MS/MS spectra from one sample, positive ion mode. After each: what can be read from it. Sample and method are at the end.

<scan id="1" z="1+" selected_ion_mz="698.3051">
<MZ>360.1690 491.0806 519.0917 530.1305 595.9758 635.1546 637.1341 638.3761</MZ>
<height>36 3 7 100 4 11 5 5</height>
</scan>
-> Candidate ion formulas, none certain: C30H54NO13P2+ 0.08. Eluted at 19.3 min. Collision energy 35.

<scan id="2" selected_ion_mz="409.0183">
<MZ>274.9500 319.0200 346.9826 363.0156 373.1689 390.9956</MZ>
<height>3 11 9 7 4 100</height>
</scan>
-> Reads as inorganic or metal-containing ion. This scan alone may not settle the call. Confidence 0.78. Eluted at 15.5 min. Collision energy 35.

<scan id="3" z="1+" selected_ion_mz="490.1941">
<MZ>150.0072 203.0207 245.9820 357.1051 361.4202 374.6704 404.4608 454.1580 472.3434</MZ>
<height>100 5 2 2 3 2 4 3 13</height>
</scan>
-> Candidate ion formulas, none certain: C20H33N3O9P+ 0.33. Eluted at 20.3 min. Collision energy 35.

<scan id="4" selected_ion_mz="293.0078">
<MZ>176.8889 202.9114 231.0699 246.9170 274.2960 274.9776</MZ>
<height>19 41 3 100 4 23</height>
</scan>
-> Reads as inorganic or metal-containing ion. Confidence 0.80. Eluted at 16.2 min. Collision energy 35.

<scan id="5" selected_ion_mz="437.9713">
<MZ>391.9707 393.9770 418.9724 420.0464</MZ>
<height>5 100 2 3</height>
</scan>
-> Reads as inorganic or metal-containing ion. Confidence 0.65. Eluted at 15.7 min. Collision energy 35.

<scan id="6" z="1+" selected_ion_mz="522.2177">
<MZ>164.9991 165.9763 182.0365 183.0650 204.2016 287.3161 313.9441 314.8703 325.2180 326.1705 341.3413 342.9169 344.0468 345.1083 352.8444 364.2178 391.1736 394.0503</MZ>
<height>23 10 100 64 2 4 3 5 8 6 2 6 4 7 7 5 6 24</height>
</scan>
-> Assigned ions: 391.1736 C21H27O7+, 183.0650 C9H11O4+. Tentative composition C22H36NO13+. Confidence 0.57. Eluted at 19.6 min. Collision energy 35.

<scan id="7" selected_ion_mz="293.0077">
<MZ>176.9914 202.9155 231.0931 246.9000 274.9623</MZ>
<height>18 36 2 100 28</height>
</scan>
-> Reads as inorganic or metal-containing ion. This scan alone may not settle the call. Confidence 0.78. Eluted at 16.7 min. Collision energy 35.

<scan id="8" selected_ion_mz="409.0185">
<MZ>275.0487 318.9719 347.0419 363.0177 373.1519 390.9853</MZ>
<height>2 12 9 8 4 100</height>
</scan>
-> Reads as inorganic or metal-containing ion. This scan alone may not settle the call. Confidence 0.78. Eluted at 15.6 min. Collision energy 35.

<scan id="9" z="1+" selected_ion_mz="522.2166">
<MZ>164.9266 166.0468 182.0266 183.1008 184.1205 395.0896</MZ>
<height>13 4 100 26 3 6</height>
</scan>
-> Unassigned. Eluted at 18.2 min. Collision energy 35.

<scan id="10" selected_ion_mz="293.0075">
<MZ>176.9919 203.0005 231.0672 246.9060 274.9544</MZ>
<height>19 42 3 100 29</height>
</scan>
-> Reads as inorganic or metal-containing ion. This scan alone may not settle the call. Confidence 0.78. Eluted at 16.3 min. Collision energy 35.

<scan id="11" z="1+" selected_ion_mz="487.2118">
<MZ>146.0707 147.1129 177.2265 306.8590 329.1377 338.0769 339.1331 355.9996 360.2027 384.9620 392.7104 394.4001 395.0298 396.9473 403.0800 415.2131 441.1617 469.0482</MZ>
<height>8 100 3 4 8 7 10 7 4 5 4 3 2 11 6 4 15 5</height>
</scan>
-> By mass alone: 147.1129 C6H15N2O2+, 146.0707 C8H8N3+. Eluted at 21.0 min. Collision energy 35.

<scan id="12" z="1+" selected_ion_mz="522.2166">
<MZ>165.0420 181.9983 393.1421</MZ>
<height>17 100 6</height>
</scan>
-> Candidate ion formulas, none certain: C26H38NO6P2+ 0.30. Eluted at 17.3 min. Collision energy 35.

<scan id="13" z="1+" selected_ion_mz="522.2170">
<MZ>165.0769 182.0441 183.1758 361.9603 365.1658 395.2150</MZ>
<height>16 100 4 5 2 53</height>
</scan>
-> No confident match or formula. Eluted at 17.3 min. Collision energy 35.

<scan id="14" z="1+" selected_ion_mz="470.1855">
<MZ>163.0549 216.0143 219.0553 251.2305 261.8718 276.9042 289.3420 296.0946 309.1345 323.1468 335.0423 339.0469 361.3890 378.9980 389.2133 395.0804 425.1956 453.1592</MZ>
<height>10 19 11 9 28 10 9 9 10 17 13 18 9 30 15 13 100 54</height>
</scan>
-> Precursor loses NH3 to 453.1592. By mass alone: 163.0549 C13H7+. Eluted at 21.1 min. Collision energy 35.

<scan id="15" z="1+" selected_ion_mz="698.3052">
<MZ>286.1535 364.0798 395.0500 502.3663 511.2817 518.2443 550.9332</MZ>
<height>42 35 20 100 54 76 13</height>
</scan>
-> Candidate ion formulas, none certain: C35H50NNaO10P+ 0.10. Precursor loses C6H12O6 to 518.2443. Eluted at 18.3 min. Collision energy 35.

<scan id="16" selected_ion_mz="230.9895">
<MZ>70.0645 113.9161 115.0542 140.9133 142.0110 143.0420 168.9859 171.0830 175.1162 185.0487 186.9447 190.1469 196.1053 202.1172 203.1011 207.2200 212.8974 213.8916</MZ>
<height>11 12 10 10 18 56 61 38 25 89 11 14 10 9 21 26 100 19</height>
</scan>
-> No confident match or formula. The spectrum may be mixed. Eluted at 15.9 min. Collision energy 35.

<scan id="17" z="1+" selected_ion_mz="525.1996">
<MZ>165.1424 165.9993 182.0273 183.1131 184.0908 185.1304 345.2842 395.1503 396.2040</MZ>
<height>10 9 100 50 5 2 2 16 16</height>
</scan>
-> Unassigned. Eluted at 18.1 min. Collision energy 35.

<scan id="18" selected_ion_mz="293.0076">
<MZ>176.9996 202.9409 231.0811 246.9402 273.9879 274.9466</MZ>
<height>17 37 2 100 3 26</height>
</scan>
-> Reads as inorganic or metal-containing ion. Confidence 0.80. Eluted at 16.8 min. Collision energy 35.

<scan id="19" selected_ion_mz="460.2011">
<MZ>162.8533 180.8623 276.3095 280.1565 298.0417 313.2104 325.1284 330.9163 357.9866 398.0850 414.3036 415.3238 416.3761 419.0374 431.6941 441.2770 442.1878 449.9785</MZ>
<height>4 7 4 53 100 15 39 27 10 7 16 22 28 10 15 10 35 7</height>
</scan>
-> Unknown. Eluted at 16.4 min. Collision energy 35.

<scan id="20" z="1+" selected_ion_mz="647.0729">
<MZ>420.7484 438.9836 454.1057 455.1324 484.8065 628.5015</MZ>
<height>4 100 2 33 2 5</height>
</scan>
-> Reads as inorganic or metal-containing ion. Confidence 0.65. Eluted at 15.5 min. Collision energy 35.

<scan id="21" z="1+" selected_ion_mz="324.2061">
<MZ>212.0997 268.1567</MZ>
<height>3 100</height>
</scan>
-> Tentative composition C20H26N3O+. This scan alone may not settle the call. Confidence 0.77. Eluted at 16.7 min. Collision energy 35.

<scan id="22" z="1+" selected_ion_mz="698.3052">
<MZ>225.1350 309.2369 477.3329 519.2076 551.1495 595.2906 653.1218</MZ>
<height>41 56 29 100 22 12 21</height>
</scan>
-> Candidate ion formulas, none certain: C40H45FN3O5S+ 0.32. Eluted at 19.4 min. Collision energy 35.

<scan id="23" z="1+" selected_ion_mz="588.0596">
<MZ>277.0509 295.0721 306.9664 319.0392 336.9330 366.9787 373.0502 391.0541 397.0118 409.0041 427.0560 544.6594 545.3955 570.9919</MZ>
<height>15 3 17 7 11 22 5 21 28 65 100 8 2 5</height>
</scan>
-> Candidate ion formulas, none certain: C15H25N3NaO16P2+ 0.31. Eluted at 16.1 min. Collision energy 35.

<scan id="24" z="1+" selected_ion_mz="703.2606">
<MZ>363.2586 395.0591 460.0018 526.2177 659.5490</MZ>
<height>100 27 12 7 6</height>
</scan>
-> Candidate ion formulas, none certain: C36H42ClF2N2O8+ 0.84. Top candidate: [M+H]+ of C36H41ClF2N2O8. Eluted at 21.1 min. Collision energy 35.

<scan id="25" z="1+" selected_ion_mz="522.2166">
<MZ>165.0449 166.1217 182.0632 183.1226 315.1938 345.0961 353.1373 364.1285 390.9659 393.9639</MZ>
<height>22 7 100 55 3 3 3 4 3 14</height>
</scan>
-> No annotation. Eluted at 19.2 min. Collision energy 35.

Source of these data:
Listed for the study as a whole: Petroselinum crispum, blank sample
Mass spectrometer: LTQ-FT (Thermo Fisher Scientific)
Sample: treatment: cultivation shelf grown; tissue: root; cultivar: Paramount; organism: Petroselinum crispum
Study: LC-MS analysis of parsley
